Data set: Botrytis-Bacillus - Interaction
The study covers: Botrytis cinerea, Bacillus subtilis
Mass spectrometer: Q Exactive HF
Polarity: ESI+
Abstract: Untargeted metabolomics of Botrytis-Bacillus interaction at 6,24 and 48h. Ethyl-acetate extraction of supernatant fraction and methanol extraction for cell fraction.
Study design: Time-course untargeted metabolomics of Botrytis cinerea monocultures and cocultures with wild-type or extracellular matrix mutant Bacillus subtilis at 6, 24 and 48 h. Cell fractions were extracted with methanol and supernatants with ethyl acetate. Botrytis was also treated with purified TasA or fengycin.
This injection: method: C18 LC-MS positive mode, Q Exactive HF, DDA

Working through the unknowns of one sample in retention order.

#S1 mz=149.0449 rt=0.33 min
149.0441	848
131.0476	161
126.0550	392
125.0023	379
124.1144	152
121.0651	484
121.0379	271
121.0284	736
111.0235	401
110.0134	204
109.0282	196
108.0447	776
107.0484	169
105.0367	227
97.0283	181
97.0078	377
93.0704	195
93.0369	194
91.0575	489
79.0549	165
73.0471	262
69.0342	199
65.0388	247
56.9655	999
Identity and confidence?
Low-mass fragments fit 126.0550 C6H8NO2+, 97.0283 C5H5O2+, 79.0549 C6H7+. No confident formula. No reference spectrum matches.

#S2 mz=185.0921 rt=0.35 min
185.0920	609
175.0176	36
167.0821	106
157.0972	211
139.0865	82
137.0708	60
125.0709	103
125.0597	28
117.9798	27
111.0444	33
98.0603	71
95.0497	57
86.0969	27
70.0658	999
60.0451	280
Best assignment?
Neutral losses: H2O to 167.0821, CO to 157.0972, C2H4O2 to 125.0709. Likely formula C8H12N2O3 ([M+H]+, ion C8H13N2O3+). Likely class: Carboxylic acids and derivatives. Confidence 0.85.
Possible structures for C8H12N2O3 [M+H]+ (probability): O=C1NC(CO)C(=O)N2CCCC12, p=0.49; other, p=0.51

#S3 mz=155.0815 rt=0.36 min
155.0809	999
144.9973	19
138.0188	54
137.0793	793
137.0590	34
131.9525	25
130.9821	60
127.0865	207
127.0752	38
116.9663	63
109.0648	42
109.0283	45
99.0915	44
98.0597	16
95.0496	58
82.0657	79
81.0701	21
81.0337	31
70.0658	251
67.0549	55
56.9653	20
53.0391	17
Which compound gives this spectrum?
Neutral losses: CO to 127.0865. The ion is C7H11N2O2+.

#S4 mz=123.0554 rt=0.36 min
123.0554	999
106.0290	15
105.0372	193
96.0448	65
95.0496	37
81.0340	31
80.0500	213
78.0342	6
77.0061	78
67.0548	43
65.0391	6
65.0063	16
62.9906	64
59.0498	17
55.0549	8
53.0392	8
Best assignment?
Neutral losses: HCN to 96.0448, HNCO to 80.0500. [M+H]+ of C6H6N2O: Nicotinamide, NC(=O)c1cccnc1.

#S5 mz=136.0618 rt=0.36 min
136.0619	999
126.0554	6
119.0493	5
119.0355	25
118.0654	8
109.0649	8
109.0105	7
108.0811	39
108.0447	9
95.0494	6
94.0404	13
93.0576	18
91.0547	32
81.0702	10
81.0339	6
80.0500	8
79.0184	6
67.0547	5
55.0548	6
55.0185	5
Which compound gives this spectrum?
Neutral losses: NH3 to 119.0355. The ion is C5H6N5+.

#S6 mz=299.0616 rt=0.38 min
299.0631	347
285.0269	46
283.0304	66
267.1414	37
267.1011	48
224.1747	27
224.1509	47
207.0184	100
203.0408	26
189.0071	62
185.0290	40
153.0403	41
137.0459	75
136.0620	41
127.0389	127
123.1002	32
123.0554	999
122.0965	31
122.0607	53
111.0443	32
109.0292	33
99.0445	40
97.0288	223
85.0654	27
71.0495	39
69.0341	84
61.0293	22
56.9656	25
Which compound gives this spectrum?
Low-mass fragments fit 137.0459 C5H5N4O+, 97.0288 C5H5O2+. Ranked ion formulas (unconfirmed): C10H11N4O7+, score 0.09. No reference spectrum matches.

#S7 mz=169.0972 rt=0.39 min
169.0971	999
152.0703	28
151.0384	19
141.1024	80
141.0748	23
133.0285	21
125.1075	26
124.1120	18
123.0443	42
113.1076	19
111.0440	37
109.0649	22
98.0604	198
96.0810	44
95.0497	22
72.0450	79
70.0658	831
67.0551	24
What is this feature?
Likely Cyclo(-Ala-Pro), CC1N=C(O)C2CCCN2C1=O (C8H12N2O2, [M+H]+). Likely class: Carboxylic acids and derivatives. Confidence 0.71.
Possible structures for C8H12N2O2 [M+H]+ (probability): Cyclo(-Ala-Pro), CC1N=C(O)C2CCCN2C1=O, p=0.71; other, p=0.29

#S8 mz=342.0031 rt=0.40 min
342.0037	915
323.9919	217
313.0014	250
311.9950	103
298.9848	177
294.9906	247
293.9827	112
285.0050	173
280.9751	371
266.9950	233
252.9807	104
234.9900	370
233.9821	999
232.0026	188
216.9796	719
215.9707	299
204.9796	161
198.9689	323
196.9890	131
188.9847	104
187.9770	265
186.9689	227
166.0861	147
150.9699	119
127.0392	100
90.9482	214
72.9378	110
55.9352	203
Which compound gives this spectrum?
Likely inorganic or metal-containing ion. Confidence 0.80.

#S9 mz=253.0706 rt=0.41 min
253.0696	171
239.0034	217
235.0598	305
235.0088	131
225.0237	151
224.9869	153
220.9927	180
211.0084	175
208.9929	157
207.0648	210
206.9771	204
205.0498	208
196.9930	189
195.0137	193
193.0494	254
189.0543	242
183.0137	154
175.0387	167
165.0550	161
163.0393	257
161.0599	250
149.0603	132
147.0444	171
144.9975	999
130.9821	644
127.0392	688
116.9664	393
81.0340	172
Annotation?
Neutral losses: H2O to 235.0598, CH2O2 to 207.0648, C2H4O2 to 193.0494, CH2O2 + H2O to 189.0543. The ion is C12H13O6+.

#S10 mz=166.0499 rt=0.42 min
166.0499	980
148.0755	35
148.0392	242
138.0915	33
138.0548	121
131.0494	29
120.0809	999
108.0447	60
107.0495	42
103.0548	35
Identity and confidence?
Neutral losses: H2O to 148.0392, CO to 138.0548. Likely formula C8H7NO3 ([M+H]+, ion C8H8NO3+).

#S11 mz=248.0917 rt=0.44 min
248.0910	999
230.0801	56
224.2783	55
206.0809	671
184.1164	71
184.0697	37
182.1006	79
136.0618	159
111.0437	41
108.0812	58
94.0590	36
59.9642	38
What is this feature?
Neutral losses: C2H2O to 206.0809. Likely formula C13H13NO4 ([M+H]+, ion C13H14NO4+). This scan alone may not settle the call. Confidence 0.81.

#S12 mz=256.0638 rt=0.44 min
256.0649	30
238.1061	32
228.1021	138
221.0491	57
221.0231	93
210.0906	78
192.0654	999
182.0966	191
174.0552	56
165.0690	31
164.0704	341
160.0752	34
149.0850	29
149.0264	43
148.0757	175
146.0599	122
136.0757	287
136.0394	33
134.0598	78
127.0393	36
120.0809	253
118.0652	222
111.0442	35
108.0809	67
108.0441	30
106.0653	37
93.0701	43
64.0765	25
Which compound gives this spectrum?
Low-mass fragments fit 148.0757 C9H10NO+, 136.0757 C8H10NO+, 120.0809 C8H10N+, 118.0652 C8H8N+, 108.0809 C7H10N+. No confident formula. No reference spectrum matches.

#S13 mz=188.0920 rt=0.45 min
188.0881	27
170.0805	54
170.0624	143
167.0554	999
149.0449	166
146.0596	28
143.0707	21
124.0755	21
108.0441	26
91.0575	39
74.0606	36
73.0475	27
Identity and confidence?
Likely siloxane background ion. Confidence 0.95.

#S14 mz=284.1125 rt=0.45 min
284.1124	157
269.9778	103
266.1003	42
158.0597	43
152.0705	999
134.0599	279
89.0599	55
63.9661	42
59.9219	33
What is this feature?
Neutral losses: C5H8O4 to 152.0705. Likely formula C13H17NO6 ([M+H]+, ion C13H18NO6+). Confidence 0.74.

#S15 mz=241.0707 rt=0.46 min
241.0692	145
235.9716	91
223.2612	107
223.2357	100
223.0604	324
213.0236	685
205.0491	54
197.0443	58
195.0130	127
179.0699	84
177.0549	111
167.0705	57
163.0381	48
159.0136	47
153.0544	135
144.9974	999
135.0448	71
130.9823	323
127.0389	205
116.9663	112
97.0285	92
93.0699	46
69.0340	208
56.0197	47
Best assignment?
Neutral losses: H2O to 223.0604, CH2O2 + H2O to 177.0549. The ion is C11H13O6+. Much of the strong signal is not assigned to this ion.

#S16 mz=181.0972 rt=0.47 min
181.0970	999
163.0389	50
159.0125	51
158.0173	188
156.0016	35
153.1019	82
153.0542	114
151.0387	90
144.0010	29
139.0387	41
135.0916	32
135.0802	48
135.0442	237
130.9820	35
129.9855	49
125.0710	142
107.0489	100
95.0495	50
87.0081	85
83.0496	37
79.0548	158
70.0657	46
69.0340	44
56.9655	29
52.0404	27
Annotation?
Neutral losses: CO to 153.1019, CH2O2 to 135.0916. Ion formula probably C9H13N2O2+. Confidence 0.78.

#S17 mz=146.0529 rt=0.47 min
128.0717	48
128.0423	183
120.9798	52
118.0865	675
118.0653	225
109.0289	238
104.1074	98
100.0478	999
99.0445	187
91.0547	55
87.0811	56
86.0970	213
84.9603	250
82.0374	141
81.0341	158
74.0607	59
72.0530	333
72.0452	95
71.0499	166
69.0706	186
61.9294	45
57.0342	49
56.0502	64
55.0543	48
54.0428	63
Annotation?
Neutral losses: H2O to 128.0423, CH2O2 to 100.0478, CH2O2 + H2O to 82.0374, C2H2O3 to 72.0530. No confident formula. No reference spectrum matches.

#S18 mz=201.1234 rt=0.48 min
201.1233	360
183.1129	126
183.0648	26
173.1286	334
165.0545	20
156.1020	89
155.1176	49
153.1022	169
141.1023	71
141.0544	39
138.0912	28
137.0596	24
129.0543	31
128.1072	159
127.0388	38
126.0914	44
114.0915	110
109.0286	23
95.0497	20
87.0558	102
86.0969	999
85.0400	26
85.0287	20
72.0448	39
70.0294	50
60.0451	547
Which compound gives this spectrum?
Neutral losses: H2O to 183.1129, CO to 173.1286. Likely formula C9H16N2O3 ([M+H]+, ion C9H17N2O3+). Confidence 0.90.
Possible structures (probability): CC(C)CC1N=C(O)C(CO)N=C1O as [M+H]+, p=0.30; Cyclo-(Ile-Ser), CCC(C)C1NC(=O)C(CO)NC1=O as [M+H]+, p=0.14; Serylleucine, CC(C)CC(NC(=O)C(N)CO)C(=O)O as [M+H-H2O]+, p=0.05; other, p=0.51

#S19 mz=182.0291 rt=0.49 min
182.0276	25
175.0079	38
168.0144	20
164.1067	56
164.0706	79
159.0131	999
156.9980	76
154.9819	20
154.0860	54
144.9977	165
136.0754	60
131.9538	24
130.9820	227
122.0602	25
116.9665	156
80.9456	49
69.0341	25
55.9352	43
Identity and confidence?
Likely inorganic or metal-containing ion. This scan alone may not settle the call. Confidence 0.78.
